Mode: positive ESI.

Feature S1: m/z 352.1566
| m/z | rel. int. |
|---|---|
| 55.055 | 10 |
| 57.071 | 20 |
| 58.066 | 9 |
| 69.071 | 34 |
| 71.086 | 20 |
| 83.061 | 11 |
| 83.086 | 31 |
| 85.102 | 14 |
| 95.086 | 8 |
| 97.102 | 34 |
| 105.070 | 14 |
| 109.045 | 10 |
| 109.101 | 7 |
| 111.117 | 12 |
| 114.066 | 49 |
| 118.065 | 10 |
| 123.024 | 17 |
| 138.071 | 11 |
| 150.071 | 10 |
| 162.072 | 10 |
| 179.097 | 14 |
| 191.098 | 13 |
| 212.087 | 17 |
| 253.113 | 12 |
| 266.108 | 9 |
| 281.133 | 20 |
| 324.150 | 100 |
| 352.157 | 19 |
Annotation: Fragments with one fitting formula: 118.065 C8H8N+, 114.066 C4H8N3O+, 111.117 C8H15+, 109.101 C8H13+, 105.070 C8H9+, 97.102 C7H13+, 95.086 C7H11+, 85.102 C6H13+, 83.086 C6H11+, 83.061 C4H7N2+, 71.086 C5H11+, 69.071 C5H9+, 58.066 C3H8N+, 55.055 C4H7+. tR 346 s.

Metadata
Species: Homo sapiens
Instrument: Q-Exactive MS
Study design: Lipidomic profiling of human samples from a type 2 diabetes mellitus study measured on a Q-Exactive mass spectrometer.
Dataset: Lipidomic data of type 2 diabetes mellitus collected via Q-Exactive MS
